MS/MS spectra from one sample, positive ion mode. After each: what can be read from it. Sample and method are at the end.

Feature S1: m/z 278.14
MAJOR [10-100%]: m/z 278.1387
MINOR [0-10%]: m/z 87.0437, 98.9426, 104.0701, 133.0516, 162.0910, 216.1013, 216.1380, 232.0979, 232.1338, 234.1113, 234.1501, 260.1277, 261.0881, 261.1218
Small ions: 104.0701 C4H10NO2+, 87.0437 C4H7O2+. No formula scored well. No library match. It comes off at 107 s.

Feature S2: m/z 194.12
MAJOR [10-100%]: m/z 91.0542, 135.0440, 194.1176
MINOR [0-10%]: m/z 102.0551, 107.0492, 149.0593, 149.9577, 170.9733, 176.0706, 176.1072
No formula scored well. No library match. It comes off at 109 s.

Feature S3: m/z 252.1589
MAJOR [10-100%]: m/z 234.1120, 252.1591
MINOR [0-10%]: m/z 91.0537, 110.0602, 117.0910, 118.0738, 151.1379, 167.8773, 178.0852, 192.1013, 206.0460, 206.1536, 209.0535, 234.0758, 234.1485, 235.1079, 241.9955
Small ions: 110.0602 C6H8NO+, 91.0537 C7H7+. No formula scored well. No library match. It comes off at 95 s.

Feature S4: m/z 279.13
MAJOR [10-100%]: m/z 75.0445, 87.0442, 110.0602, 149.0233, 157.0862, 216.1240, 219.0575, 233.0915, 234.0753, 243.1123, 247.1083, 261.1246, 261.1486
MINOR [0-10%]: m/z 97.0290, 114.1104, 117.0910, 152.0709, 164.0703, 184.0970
Small ions: 157.0862 C8H13O3+, 152.0709 C8H10NO2+, 117.0910 C6H13O2+, 110.0602 C6H8NO+, 87.0442 C4H7O2+, 75.0445 C3H7O2+. No formula scored well. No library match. It comes off at 88 s.

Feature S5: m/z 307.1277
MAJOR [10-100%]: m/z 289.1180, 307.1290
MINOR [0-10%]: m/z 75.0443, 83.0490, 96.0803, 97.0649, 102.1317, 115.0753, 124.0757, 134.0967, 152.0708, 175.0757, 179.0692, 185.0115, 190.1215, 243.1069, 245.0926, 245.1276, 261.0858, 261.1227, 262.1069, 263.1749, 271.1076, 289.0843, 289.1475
Small ions: 152.0708 C8H10NO2+, 134.0967 C9H12N+, 124.0757 C7H10NO+, 115.0753 C6H11O2+, 97.0649 C6H9O+, 96.0803 C6H10N+, 83.0490 C5H7O+, 75.0443 C3H7O2+. No formula scored well. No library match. It comes off at 91 s.

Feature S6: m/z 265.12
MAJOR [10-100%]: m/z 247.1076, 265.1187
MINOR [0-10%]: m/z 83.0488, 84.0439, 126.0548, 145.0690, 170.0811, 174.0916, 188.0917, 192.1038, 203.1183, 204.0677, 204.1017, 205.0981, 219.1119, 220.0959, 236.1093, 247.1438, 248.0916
Small ions: 170.0811 C8H12NO3+, 126.0548 C6H8NO2+. No formula scored well. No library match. It comes off at 87 s.

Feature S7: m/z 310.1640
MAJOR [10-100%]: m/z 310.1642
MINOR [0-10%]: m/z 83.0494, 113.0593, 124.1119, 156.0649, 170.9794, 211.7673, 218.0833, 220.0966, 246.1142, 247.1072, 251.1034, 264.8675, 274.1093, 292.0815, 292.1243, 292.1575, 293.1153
Small ions: 124.1119 C8H14N+, 113.0593 C6H9O2+, 83.0494 C5H7O+. No formula scored well. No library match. It comes off at 108 s.

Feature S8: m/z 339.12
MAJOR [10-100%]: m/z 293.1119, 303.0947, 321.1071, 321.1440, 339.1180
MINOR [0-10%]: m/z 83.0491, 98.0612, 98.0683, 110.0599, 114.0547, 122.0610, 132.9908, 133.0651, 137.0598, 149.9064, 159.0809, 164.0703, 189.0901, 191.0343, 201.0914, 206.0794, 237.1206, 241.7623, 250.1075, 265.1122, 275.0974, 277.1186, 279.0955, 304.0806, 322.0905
Small ions: 137.0598 C8H9O2+, 114.0547 C5H8NO2+, 110.0599 C6H8NO+, 83.0491 C5H7O+. No formula scored well. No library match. It comes off at 111 s.

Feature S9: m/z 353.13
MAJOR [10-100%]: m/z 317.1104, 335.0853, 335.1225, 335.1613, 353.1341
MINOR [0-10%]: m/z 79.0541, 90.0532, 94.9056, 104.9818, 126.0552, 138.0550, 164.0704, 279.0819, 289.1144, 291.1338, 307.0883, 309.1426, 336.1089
Small ions: 138.0550 C7H8NO2+, 126.0552 C6H8NO2+, 79.0541 C6H7+. No formula scored well. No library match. It comes off at 96 s.

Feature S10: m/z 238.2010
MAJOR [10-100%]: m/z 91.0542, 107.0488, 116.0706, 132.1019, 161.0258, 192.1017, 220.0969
No formula scored well. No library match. It comes off at 80 s.

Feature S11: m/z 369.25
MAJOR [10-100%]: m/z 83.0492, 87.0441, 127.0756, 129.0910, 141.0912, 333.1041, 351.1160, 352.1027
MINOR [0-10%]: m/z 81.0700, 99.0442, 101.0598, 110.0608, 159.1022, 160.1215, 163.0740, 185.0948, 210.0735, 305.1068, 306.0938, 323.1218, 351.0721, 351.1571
Small ions: 141.0912 C8H13O2+, 129.0910 C7H13O2+, 127.0756 C7H11O2+, 101.0598 C5H9O2+, 99.0442 C5H7O2+, 87.0441 C4H7O2+, 83.0492 C5H7O+, 81.0700 C6H9+. No formula scored well. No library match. It comes off at 78 s.

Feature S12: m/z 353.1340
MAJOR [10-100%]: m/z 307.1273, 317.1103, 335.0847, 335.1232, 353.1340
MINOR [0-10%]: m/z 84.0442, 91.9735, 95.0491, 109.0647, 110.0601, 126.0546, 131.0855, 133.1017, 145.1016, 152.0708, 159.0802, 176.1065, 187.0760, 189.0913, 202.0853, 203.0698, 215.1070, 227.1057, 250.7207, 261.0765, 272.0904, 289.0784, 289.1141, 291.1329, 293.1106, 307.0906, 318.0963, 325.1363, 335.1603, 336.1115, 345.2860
Small ions: 152.0708 C8H10NO2+, 145.1016 C11H13+, 133.1017 C10H13+, 131.0855 C10H11+, 126.0546 C6H8NO2+, 110.0601 C6H8NO+, 109.0647 C7H9O+, 95.0491 C6H7O+, 84.0442 C4H6NO+. No formula scored well. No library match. It comes off at 112 s.

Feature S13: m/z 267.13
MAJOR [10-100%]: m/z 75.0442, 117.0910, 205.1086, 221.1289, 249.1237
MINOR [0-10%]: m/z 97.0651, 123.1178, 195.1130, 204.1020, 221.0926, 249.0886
Small ions: 117.0910 C6H13O2+, 97.0651 C6H9O+, 75.0442 C3H7O2+. No formula scored well. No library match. It comes off at 96 s.

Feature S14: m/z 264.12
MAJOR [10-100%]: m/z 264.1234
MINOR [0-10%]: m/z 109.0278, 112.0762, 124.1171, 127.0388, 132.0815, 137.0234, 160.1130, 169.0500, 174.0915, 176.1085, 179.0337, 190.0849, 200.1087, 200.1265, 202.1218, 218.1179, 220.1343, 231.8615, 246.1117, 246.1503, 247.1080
Small ions: 169.0500 C8H9O4+, 127.0388 C6H7O3+, 112.0762 C6H10NO+. No formula scored well. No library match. It comes off at 102 s.

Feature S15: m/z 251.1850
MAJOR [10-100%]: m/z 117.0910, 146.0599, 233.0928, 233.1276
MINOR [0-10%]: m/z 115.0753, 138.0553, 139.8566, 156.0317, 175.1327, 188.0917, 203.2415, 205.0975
Small ions: 117.0910 C6H13O2+. No formula scored well. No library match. It comes off at 81 s.

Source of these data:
Source given for the study: environmental samples
Mass spectrometer: Q Exactive
Preparation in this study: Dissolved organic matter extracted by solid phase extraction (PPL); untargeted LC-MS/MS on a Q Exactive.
Setting: coral reef incubation experiment
Extract: solid phase extraction PPL
Material: coral reef dissolved organic matter (PPL extract)
Study: Coral reef DOM - REACTOME Hawaii 2017
